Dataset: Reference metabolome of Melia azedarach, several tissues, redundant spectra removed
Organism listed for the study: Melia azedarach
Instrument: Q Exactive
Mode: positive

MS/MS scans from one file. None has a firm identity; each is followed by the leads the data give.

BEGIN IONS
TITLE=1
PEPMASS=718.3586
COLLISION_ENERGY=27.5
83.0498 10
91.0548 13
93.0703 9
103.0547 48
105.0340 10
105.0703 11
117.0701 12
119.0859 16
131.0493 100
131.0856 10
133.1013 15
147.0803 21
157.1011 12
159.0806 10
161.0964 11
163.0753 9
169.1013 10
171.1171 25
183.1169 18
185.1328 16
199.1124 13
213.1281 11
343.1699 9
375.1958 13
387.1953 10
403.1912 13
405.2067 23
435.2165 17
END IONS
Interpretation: Best ion formula, uncertain: C41H52NO10+. Confidence 0.60.
Peak formulas, by exact mass: 83.0498 C5H7O+ | 91.0548 C7H7+ | 93.0703 C7H9+ | 103.0547 C8H7+ | 105.0340 C7H5O+ | 105.0703 C8H9+ | 117.0701 C9H9+ | 119.0859 C9H11+ | 131.0493 C9H7O+ | 131.0856 C10H11+ | 133.1013 C10H13+ | 147.0803 C10H11O+ | 157.1011 C12H13+ | 159.0806 C11H11O+ | 161.0964 C11H13O+ | 163.0753 C10H11O2+ | 169.1013 C13H13+ | 171.1171 C13H15+ | 183.1169 C14H15+ | 185.1328 C14H17+ | 199.1124 C14H15O+ | 213.1281 C15H17O+ | 343.1699 C24H23O2+ | 375.1958 C25H27O3+ | 387.1953 C26H27O3+ | 403.1912 C26H27O4+ | 405.2067 C26H29O4+ | 435.2165 C27H31O5+
Candidates for C41H48O10 [M+NH4]+, with the chance of each: C=C(C)C(=O)OC1CC(OC(C)=O)C2(C)COC3C(OC(=O)C=Cc4ccccc4)C4(C)C5=C(C)C(c6ccoc6)CC5OC(O)CC4C1(C)C32, p=0.19 | something else, p=0.81

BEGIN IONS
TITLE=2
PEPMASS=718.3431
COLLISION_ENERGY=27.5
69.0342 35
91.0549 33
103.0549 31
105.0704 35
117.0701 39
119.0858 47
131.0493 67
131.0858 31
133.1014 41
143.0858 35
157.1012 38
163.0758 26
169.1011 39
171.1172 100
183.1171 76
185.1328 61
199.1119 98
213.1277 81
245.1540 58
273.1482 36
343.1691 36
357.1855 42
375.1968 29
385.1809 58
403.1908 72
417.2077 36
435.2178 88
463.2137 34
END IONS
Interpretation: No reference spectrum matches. Tentative formulas, best first: C37H52NO13+ 0.63. Assuming C37H52NO13+: peaks explained: 463.2137 C28H31O6+, 435.2178 C27H31O5+, 417.2077 C27H29O4+, 403.1908 C26H27O4+, 385.1809 C26H25O3+, 375.1968 C25H27O3+, 357.1855 C25H25O2+, 343.1691 C24H23O2+, 245.1540 C16H21O2+, 213.1277 C15H17O+, 199.1119 C14H15O+, 185.1328 C14H17+, 183.1171 C14H15+, 171.1172 C13H15+, 169.1011 C13H13+, 163.0758 C10H11O2+, 157.1012 C12H13+, 143.0858 C11H11+, 133.1014 C10H13+, 131.0858 C10H11+, 131.0493 C9H7O+, 119.0858 C9H11+, 117.0701 C9H9+, 105.0704 C8H9+, 103.0549 C8H7+, 91.0549 C7H7+, 69.0342 C4H5O+.

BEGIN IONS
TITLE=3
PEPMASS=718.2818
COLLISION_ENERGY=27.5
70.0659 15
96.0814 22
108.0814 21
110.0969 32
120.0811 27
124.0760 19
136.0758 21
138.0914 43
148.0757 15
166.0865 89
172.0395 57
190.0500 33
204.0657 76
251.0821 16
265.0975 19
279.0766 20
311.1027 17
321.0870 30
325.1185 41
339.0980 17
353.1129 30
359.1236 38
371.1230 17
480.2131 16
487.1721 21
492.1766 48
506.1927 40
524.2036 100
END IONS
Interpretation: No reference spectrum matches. No formula scored well. Fragments with one fitting formula: 148.0757 C9H10NO+, 138.0914 C8H12NO+, 136.0758 C8H10NO+, 124.0760 C7H10NO+, 120.0811 C8H10N+, 110.0969 C7H12N+, 108.0814 C7H10N+, 96.0814 C6H10N+.

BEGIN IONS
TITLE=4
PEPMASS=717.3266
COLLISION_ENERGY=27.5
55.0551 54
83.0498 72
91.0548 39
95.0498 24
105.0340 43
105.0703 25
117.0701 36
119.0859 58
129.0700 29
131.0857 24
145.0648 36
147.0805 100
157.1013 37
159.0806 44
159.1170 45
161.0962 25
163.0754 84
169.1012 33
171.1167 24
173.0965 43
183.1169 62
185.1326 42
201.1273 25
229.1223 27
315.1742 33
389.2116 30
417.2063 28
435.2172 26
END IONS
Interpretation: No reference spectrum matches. Tentative formulas, best first: C41H49O11+ 0.58. The first would be C41H48O11 as [M+H]+. Assuming C41H49O11+: fragments: 435.2172 C27H31O5+, 417.2063 C27H29O4+, 389.2116 C26H29O3+, 315.1742 C23H23O+, 229.1223 C15H17O2+, 201.1273 C14H17O+, 185.1326 C14H17+, 183.1169 C14H15+, 173.0965 C12H13O+, 171.1167 C13H15+, 169.1012 C13H13+, 163.0754 C10H11O2+, 161.0962 C11H13O+, 159.1170 C12H15+, 159.0806 C11H11O+, 157.1013 C12H13+, 147.0805 C10H11O+, 145.0648 C10H9O+, 131.0857 C10H11+, 129.0700 C10H9+, 119.0859 C9H11+, 117.0701 C9H9+, 105.0703 C8H9+, 105.0340 C7H5O+, 95.0498 C6H7O+, 91.0548 C7H7+, 83.0498 C5H7O+, 55.0551 C4H7+.

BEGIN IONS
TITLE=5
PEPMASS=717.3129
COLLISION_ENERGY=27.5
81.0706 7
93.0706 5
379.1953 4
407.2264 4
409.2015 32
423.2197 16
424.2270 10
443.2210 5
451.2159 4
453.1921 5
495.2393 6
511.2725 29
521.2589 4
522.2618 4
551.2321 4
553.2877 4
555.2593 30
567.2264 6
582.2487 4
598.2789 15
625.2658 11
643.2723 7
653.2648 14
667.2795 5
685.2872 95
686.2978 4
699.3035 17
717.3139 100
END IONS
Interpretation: Best ion formula, uncertain: C38H45N4O10+. Confidence 0.67.
Peak formulas, by exact mass: 81.0706 C6H9+ | 93.0706 C7H9+ | 409.2015 C25H29O5+ | 423.2197 C27H27N4O+ | 511.2725 C31H35N4O3+ | 521.2589 C37H33N2O+ | 522.2618 C29H36N3O6+ | 555.2593 C31H39O9+ | 567.2264 C32H31N4O6+ | 625.2658 C35H37N4O7+ (loss of C3H8O3) | 667.2795 C37H39N4O8+ (loss of CH6O2) | 685.2872 C37H41N4O9+ (loss of CH4O) | 699.3035 C38H43N4O9+ (loss of H2O) | 717.3139 C38H45N4O10+ precursor
Candidates for C38H44N4O10 [M+H]+, with the chance of each: COC(=O)CCc1c(CC(=O)OC)c2cc3nc(cc4nc(cc5[nH]c(cc1[nH]2)c(CCC(=O)OC)c5CC(=O)OC)C(C)(O)C4(C)O)C(C)=C3C, p=0.11 | COC(=O)CCc1c(CC(=O)OC)c2cc3nc(cc4[nH]c(cc5nc(cc1[nH]2)C(O)(CCC(=O)OC)C5(O)CC(=O)OC)c(C)c4C)C(C)=C3C, p=0.07 | something else, p=0.82

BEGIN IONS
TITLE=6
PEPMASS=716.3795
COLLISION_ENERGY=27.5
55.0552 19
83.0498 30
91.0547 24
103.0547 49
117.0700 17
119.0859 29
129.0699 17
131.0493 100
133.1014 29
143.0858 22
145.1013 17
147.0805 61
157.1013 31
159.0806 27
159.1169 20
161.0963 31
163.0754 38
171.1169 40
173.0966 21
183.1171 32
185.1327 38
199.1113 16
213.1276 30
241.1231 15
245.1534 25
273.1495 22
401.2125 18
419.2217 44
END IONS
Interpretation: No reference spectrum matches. Tentative formulas, best first: C42H54NO9+ 0.46. Fragments with one fitting formula: 171.1169 C13H15+, 159.1169 C12H15+, 157.1013 C12H13+, 147.0805 C10H11O+, 145.1013 C11H13+, 143.0858 C11H11+, 133.1014 C10H13+, 129.0699 C10H9+, 119.0859 C9H11+, 117.0700 C9H9+, 103.0547 C8H7+, 91.0547 C7H7+, 83.0498 C5H7O+.

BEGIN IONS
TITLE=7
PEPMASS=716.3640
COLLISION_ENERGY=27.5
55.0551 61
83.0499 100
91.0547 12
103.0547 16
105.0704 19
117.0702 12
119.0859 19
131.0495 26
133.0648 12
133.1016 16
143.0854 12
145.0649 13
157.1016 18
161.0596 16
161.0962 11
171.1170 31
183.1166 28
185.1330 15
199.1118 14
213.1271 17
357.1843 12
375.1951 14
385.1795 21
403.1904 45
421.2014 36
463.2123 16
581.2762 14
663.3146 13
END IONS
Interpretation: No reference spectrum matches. No formula scored well. Fragments with one fitting formula: 171.1170 C13H15+, 161.0962 C11H13O+, 157.1016 C12H13+, 143.0854 C11H11+, 133.1016 C10H13+, 119.0859 C9H11+, 117.0702 C9H9+, 105.0704 C8H9+, 103.0547 C8H7+, 91.0547 C7H7+, 83.0499 C5H7O+.

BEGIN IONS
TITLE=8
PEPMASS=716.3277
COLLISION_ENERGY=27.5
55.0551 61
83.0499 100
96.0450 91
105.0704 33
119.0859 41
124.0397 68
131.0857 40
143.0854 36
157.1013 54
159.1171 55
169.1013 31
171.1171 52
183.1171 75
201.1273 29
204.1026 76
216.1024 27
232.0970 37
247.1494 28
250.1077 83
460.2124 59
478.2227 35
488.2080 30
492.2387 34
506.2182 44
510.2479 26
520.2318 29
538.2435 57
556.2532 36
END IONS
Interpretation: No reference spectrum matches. Tentative formulas, best first: C37H50NO13+ 0.46. Fragments with one fitting formula: 171.1171 C13H15+, 169.1013 C13H13+, 159.1171 C12H15+, 157.1013 C12H13+, 143.0854 C11H11+, 131.0857 C10H11+, 124.0397 C6H6NO2+, 119.0859 C9H11+, 105.0704 C8H9+, 96.0450 C5H6NO+, 83.0499 C5H7O+.
